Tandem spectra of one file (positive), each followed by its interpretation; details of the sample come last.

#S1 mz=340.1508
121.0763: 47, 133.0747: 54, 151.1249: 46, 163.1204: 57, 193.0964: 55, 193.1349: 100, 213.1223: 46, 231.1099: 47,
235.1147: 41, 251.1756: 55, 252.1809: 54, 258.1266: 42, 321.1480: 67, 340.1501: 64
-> Likely formula C15H21N3O6 ([M+H]+, ion C15H22N3O6+). This scan alone may not settle the call. tR 131 s.
Fragment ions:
  340.1501: C15H22N3O6+ (precursor)
  213.1223: C10H17N2O3+
  193.0964: C10H13N2O2+
  133.0747: C8H9N2+
  121.0763: C7H9N2+

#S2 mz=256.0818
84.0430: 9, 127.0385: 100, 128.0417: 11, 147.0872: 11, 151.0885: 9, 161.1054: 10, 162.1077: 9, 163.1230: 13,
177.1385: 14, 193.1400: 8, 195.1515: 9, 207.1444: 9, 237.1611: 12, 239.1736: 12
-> Best ion formula, uncertain: C11H14NO6+. tR 133 s.
Fragment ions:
  127.0385: C6H7O3+

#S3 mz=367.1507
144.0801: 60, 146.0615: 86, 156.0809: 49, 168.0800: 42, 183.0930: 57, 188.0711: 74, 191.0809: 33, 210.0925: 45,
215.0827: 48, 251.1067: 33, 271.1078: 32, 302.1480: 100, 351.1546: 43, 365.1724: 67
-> Composition C17H23N2O7+; not identified further. This scan alone may not settle the call. tR 136 s.
Fragment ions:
  271.1078: C15H15N2O3+
  215.0827: C12H11N2O2+
  210.0925: C14H12NO+
  191.0809: C10H11N2O2+
  188.0711: C11H10NO2+
  183.0930: C12H11N2+
  168.0800: C12H10N+
  156.0809: C11H10N+
  144.0801: C10H10N+

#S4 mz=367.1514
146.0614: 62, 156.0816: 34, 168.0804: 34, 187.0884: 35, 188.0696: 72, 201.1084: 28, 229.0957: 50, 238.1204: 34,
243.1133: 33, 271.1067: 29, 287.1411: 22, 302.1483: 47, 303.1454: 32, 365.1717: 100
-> Composition C17H23N2O7+; not identified further. This scan alone may not settle the call. tR 137 s.

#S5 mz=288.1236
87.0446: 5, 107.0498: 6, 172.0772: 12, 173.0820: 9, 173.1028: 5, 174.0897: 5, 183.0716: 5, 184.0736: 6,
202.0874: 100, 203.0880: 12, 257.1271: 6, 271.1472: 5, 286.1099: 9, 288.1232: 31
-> Likely formula C16H17NO4 ([M+H]+, ion C16H18NO4+). tR 139 s.
Fragment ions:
  288.1232: C16H18NO4+ (precursor)
  202.0874: C12H12NO2+
  173.0820: C8H13O4+
  107.0498: C7H7O+
  87.0446: C4H7O2+

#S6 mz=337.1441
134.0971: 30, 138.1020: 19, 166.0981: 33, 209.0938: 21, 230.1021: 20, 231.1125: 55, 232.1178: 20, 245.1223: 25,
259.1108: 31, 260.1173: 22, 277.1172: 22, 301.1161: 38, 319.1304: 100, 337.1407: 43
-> Best ion formula, uncertain: C21H21O4+. Some main peaks are unassigned, so the spectrum may be mixed. tR 139 s.

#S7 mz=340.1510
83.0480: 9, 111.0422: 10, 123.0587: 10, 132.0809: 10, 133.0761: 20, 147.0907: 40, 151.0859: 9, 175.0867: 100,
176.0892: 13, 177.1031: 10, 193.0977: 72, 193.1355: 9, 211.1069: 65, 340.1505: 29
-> Likely formula C15H21N3O6 ([M+H]+, ion C15H22N3O6+). tR 143 s.
Fragment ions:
  340.1505: C15H22N3O6+ (precursor)
  211.1069: C10H15N2O3+
  193.0977: C10H13N2O2+
  177.1031: C10H13N2O+
  175.0867: C10H11N2O+
  151.0859: C8H11N2O+
  147.0907: C9H11N2+
  133.0761: C8H9N2+
  132.0809: C9H10N+
  111.0422: C4H5N3O+•

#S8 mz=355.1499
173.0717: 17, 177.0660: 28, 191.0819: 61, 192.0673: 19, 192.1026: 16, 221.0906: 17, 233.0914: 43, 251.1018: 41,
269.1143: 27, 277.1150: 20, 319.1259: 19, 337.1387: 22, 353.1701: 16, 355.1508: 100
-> Likely calcium adduct ion: CaC13H28N2O5Na+. tR 145 s.

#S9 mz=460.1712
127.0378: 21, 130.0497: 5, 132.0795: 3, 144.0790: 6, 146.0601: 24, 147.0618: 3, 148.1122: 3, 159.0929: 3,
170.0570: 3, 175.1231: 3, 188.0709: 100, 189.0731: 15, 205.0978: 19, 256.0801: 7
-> Best ion formula, uncertain: C22H26N3O8+. tR 146 s.
Fragment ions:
  256.0801: C11H14NO6+
  205.0978: C11H13N2O2+
  188.0709: C11H10NO2+
  146.0601: C9H8NO+
  130.0497: C5H8NO3+

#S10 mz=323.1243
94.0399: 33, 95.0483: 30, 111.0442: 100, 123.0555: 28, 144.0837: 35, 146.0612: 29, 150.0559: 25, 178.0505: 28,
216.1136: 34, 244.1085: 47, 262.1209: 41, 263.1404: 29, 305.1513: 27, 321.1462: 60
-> Best ion formula, uncertain: C15H19N2O6+. This ion alone may not settle the call. tR 147 s.

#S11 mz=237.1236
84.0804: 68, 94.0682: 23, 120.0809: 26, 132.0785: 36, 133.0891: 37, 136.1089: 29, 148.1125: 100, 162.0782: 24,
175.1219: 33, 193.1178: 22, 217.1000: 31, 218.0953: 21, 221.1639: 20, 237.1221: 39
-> Likely formula C12H16N2O3 ([M+H]+, ion C12H17N2O3+). tR 147 s.
Fragment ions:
  237.1221: C12H17N2O3+ (precursor)
  175.1219: C11H15N2+
  162.0782: C9H10N2O+•
  148.1125: C10H14N+
  133.0891: C9H11N+•
  120.0809: C8H10N+
  84.0804: C5H10N+

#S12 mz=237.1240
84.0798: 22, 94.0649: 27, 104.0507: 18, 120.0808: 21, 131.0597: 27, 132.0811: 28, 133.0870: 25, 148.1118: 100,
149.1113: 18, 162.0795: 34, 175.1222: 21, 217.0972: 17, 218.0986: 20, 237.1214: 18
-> Likely formula C12H16N2O3 ([M+H]+, ion C12H17N2O3+). tR 148 s.
Fragment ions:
  237.1214: C12H17N2O3+ (precursor)
  175.1222: C11H15N2+
  162.0795: C9H10N2O+•
  148.1118: C10H14N+
  132.0811: C9H10N+
  131.0597: C8H7N2+
  120.0808: C8H10N+
  94.0649: C6H8N+
  84.0798: C5H10N+

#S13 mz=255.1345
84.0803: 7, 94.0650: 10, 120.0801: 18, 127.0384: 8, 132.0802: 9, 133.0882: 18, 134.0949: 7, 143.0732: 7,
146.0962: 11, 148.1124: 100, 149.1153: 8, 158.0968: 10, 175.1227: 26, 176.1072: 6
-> Likely formula C12H18N2O4 ([M+H]+, ion C12H19N2O4+). tR 149 s.
Chance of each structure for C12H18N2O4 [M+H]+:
  pyrraline, NC(CCCCn1c(C=O)ccc1CO)C(=O)O: 0.30
  something else: 0.70
Fragment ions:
  176.1072: C11H14NO+
  175.1227: C11H15N2+
  158.0968: C11H12N+
  148.1124: C10H14N+
  146.0962: C10H12N+
  133.0882: C9H11N+•
  132.0802: C9H10N+
  127.0384: C6H7O3+
  120.0801: C8H10N+
  94.0650: C6H8N+
  84.0803: C5H10N+

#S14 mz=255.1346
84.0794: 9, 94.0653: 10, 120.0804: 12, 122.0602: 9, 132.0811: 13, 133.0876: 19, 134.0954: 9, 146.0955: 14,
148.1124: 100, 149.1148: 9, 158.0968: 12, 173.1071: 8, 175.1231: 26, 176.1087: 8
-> Likely formula C12H18N2O4 ([M+H]+, ion C12H19N2O4+). tR 150 s.
Chance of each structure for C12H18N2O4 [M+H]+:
  pyrraline, NC(CCCCn1c(C=O)ccc1CO)C(=O)O: 0.30
  something else: 0.70
Fragment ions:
  175.1231: C11H15N2+
  173.1071: C11H13N2+
  158.0968: C11H12N+
  148.1124: C10H14N+
  146.0955: C10H12N+
  134.0954: C9H12N+
  133.0876: C9H11N+•
  132.0811: C9H10N+
  122.0602: C7H8NO+
  120.0804: C8H10N+
  94.0653: C6H8N+

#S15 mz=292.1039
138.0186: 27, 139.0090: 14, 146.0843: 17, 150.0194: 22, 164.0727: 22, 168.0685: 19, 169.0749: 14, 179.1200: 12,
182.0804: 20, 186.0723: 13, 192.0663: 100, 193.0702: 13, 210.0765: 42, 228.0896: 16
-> Likely formula C11H17NO8 ([M+H]+, ion C11H18NO8+). This scan alone may not settle the call. tR 151 s.
Chance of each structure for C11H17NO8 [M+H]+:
  CC(C)C(NC(=O)CC(O)(CC(=O)O)C(=O)O)C(=O)O (in silico): 0.07
  CC(C)C(NC(=O)C(O)(CC(=O)O)CC(=O)O)C(=O)O (in silico): 0.06
  something else: 0.87
Fragment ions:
  210.0765: C10H12NO4+
  192.0663: C10H10NO3+
  182.0804: C9H12NO3+
  150.0194: C7H4NO3+
  138.0186: C6H4NO3+

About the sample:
Sample origin: Solanum tuberosum
Mass spectrometer: maXis Impact
Method: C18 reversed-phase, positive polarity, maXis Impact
Strain: All Red
Material: potato tuber
Flesh color: Red
Treatment: Chips
Title: Potato Metabolites - C18-LC-MS/MS - Positive Polarity
